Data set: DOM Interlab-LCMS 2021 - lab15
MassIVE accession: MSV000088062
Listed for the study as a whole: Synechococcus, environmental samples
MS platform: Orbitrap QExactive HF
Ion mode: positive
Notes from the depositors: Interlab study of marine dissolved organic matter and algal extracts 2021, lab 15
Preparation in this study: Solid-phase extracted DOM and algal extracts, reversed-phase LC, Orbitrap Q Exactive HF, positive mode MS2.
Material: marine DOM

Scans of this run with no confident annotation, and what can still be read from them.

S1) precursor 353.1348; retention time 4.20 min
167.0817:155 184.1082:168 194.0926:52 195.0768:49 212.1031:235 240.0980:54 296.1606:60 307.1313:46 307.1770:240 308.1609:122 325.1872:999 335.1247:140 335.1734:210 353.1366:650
Ion formula probably C16H21N2O7+. A better scan would help confirm this.

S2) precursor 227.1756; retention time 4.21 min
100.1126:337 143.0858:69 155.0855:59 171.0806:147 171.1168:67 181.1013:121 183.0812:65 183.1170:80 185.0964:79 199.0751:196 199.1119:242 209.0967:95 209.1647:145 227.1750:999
Composition C12H23N2O2+; not identified further. A better scan would help confirm this.

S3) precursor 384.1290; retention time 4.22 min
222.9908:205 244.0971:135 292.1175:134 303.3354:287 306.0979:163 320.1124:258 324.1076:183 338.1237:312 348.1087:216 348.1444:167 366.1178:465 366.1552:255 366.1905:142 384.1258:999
Neutral losses: 2 H2O to 348.1087, CH2O2 to 338.1237.

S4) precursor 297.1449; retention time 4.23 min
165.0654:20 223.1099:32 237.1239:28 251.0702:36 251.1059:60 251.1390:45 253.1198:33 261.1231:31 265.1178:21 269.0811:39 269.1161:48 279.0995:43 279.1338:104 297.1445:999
Ion formula probably C14H21N2O5+. A better scan would help confirm this.

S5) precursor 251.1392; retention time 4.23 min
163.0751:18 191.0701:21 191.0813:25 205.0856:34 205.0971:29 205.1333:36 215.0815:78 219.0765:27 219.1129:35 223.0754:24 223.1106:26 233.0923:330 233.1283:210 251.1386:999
Ion C13H19N2O3+, likely [M+H]+ of C13H18N2O3; structure open.

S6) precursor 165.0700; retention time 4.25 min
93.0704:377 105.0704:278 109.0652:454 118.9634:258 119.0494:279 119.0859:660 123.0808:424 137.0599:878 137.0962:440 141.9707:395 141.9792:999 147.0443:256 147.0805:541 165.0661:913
Not annotated.

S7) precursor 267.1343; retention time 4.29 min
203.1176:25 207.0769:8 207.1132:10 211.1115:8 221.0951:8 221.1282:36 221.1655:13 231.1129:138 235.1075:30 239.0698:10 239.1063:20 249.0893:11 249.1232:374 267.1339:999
Ion C13H19N2O4+, likely [M+H]+ of C13H18N2O4; structure open.

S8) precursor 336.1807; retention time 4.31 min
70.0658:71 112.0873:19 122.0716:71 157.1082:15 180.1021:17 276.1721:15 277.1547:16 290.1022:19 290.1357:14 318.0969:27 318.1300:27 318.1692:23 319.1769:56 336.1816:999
Ion formula probably C18H26NO5+. A better scan would help confirm this.

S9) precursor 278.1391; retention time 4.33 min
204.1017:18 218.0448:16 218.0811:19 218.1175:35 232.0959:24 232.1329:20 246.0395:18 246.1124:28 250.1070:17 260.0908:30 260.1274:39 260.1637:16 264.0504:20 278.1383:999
Ion formula probably C15H20NO4+. The call may need more than this one scan.

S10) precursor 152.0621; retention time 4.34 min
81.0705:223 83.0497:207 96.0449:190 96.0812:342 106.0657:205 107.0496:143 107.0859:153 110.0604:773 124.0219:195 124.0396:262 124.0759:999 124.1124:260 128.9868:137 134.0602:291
Not annotated.

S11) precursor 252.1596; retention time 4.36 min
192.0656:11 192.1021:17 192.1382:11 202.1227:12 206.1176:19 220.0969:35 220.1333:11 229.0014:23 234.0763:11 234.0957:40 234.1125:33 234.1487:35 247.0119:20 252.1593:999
Ion formula probably C14H22NO3+. A better scan would help confirm this.

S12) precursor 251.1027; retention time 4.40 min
88.0399:48[C3H6NO2+] 191.0811:38 205.0855:40 205.0971:41[C11H13N2O2+] 205.1335:38 206.1180:32 215.0817:118[C12H11N2O2+] 219.0761:59 219.1125:42 223.0746:30 223.1102:43 233.0921:551[C12H13N2O3+] 233.1281:110 251.1027:999[C12H15N2O4+ precursor]
Composition C12H15N2O4+; not identified further. A better scan would help confirm this. (p = 0.97)

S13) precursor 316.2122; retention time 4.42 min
85.0655:24[C5H9O+] 99.0446:18 115.0395:24[C5H7O3+] 123.1170:35[C9H15+] 159.0653:117[C7H11O4+] 176.0919:199[C7H14NO4+] 216.1232:551[C10H18NO4+] 242.1177:18 242.1391:29[C12H20NO4+] 256.1334:23 270.1129:25 298.1450:24 298.2014:35[C16H28NO4+] 316.2122:999[C16H30NO5+ precursor]
[M+H]+ of C16H29NO5; best candidate, uncertain: COC(=O)CCC(=O)OCCN1C(C)(C)CC(O)CC1(C)C. (p = 0.62).
Structure candidates for C16H29NO5 [M+H]+, most likely first: 0.62 COC(=O)CCC(=O)OCCN1C(C)(C)CC(O)CC1(C)C | 0.06 C=C(CC(=O)OC)OOCCN1C(C)(C)CC(O)CC1(C)C | 0.03 COC(=O)CCC(=O)OCCN1C(C)(C)CCC(O)C1(C)C | 0.29 not listed

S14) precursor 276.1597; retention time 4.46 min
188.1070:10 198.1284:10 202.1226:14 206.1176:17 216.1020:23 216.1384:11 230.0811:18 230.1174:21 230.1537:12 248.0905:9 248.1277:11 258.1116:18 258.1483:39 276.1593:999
Ion formula probably C16H22NO3+.

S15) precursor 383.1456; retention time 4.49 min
265.1205:42 303.3469:43 305.1138:94[C15H17N2O5+] 309.1113:67 319.1303:65[C16H19N2O5+] 323.1245:95[C15H19N2O6+] 333.1086:60[C16H17N2O6+] 337.1071:61 337.1407:97[C16H21N2O6+] 347.1250:77[C17H19N2O6+] 351.1187:133[C16H19N2O7+] 365.1363:290[C17H21N2O7+] 365.1680:96 383.1465:999[C17H23N2O8+ precursor]
Ion C17H23N2O8+, likely [M+H]+ of C17H22N2O8; structure open. A better scan would help confirm this. (p = 0.83)

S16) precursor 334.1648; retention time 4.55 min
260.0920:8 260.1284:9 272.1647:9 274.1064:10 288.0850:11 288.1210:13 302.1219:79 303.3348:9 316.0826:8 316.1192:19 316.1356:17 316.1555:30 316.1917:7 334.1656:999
Ion formula probably C18H24NO5+. A better scan would help confirm this.

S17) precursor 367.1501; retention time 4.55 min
287.1393:35[C16H19N2O3+] 289.1196:35[C15H17N2O4+] 303.1354:35[C16H19N2O4+] 305.1498:48[C16H21N2O4+] 307.1291:51[C15H19N2O5+] 321.1134:54 321.1469:58[C16H21N2O5+] 331.1306:48[C17H19N2O5+] 335.0880:34 335.1235:83 349.1068:78 349.1399:190[C17H21N2O6+] 349.1750:43 367.1512:999[C17H23N2O7+ precursor]
Composition C17H23N2O7+; not identified further. A better scan would help confirm this. (p = 0.94)

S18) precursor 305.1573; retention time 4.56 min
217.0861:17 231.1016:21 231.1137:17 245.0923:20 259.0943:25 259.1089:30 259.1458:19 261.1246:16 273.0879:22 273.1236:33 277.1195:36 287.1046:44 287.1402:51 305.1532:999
Probably not a sample metabolite as such: calcium adduct ion, CaC12H29N2O2S+. (p = 0.52)

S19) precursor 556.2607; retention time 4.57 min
58.0658:218[C3H8N+] 84.0815:66[C5H10N+] 124.0760:187[C7H10NO+] 128.1074:56[C7H14NO+] 160.0969:87[C7H14NO3+] 174.1126:999[C8H16NO3+] 188.1284:88[C9H18NO3+] 219.2419:72 219.2536:81 303.3329:189 303.3527:80 394.3168:56 538.2009:59 556.2592:129[C23H42NO14+ precursor]
Ion formula probably C23H42NO14+. A better scan would help confirm this. (p = 0.71)

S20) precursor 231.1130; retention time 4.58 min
143.0857:25[C11H11+] 157.1013:33[C12H13+] 159.0805:22[C11H11O+] 171.0807:27[C12H11O+] 175.0757:24[C11H11O2+] 185.0601:27[C12H9O2+] 185.0963:68 189.0912:25[C12H13O2+] 203.0704:46 203.1068:41 203.1180:42[C12H15N2O+] 213.0912:35 216.0893:32[C12H12N2O2+•] 231.1132:999[C13H15N2O2+ precursor]
Composition C13H15N2O2+; not identified further. (p = 1.00)

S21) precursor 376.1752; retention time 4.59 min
140.0707:7[C7H10NO2+] 220.0989:11 278.1751:7[C16H24NO3+] 302.1033:7[C16H16NO5+] 303.3434:10 330.0969:8 330.1347:11[C18H20NO5+] 331.1287:8 348.1071:7 358.0925:10 358.1311:17 358.1667:25[C20H24NO5+] 359.1602:7 376.1761:999[C20H26NO6+ precursor]
Ion formula probably C20H26NO6+. A better scan would help confirm this. (p = 0.81).
Structure candidates for C20H25NO6 [M+H]+, most likely first: 0.10 CCOC(=O)C1=C(C)N(CCOC)C(=O)C1=Cc1ccc(O)c(OCC)c1 | 0.03 CCCCC1CC(O)=C(C(=O)OCC)C(c2ccc([N+](=O)[O-])cc2)C1C=O | 0.87 not listed

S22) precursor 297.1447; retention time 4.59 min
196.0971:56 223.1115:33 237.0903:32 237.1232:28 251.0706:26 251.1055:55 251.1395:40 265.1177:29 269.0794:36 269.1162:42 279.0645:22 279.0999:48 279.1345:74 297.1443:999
Ion C14H21N2O5+, likely [M+H]+ of C14H20N2O5; structure open.

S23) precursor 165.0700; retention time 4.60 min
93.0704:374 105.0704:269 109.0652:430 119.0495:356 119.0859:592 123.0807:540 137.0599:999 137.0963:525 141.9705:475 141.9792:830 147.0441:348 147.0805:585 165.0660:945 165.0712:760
Unknown.

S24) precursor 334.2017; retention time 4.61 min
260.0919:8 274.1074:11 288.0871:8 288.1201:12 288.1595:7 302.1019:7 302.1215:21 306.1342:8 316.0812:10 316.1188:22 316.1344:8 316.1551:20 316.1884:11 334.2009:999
Ion formula probably C19H28NO4+.

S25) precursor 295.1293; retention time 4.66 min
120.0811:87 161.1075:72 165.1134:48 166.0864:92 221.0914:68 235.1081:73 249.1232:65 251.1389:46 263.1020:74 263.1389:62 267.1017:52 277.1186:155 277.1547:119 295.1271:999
Neutral losses: H2O to 277.1186, C2H4O2 to 235.1081, C5H7NO3 to 166.0864. By mass alone: 161.1075 C10H13N2+, 120.0811 C8H10N+. Possible markers: 120.0811 (phenylalanine immonium).

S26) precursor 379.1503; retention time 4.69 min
281.1939:29 301.1192:28[C16H17N2O4+] 303.3340:30 305.1143:28[C15H17N2O5+] 315.1344:36[C17H19N2O4+] 319.1297:67[C16H19N2O5+] 329.1134:28[C17H17N2O5+] 333.1471:59 347.1241:79[C17H19N2O6+] 351.1203:29[C16H19N2O7+] 361.1035:59 361.1407:149[C18H21N2O6+] 361.1751:40 379.1507:999[C18H23N2O7+ precursor]
Ion formula probably C18H23N2O7+. (p = 0.88)

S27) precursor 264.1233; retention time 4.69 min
176.1071:30[C11H14NO+] 190.0863:24[C11H12NO2+] 190.1226:19[C12H16NO+] 204.0654:17[C11H10NO3+] 204.1021:59[C12H14NO2+] 218.0809:33 218.1175:43[C13H16NO2+] 232.0967:53[C13H14NO3+] 236.0919:22[C12H14NO4+] 236.1280:41[C13H18NO3+] 246.0754:25 246.1120:96 246.1488:31 264.1230:999[C14H18NO4+ precursor]
Composition C14H18NO4+; not identified further. (p = 0.99)

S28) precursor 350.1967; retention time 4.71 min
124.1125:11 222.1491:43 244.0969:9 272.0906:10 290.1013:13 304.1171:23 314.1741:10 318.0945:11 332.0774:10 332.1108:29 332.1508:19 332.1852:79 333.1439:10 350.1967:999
Ion formula probably C19H28NO5+.

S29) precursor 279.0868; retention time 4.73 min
111.0445:277[C6H7O2+] 163.0756:56[C10H11O2+] 191.0704:156[C11H11O3+] 219.0657:484[C12H11O4+] 219.1132:82 220.9882:57 221.0446:244[C11H9O5+] 233.0811:74[C13H13O4+] 233.1292:98 247.1074:141 261.0750:169 261.1236:293 262.1076:53 279.0848:999[C14H15O6+ precursor]
Composition C14H15O6+; not identified further. A better scan would help confirm this. (p = 0.97)
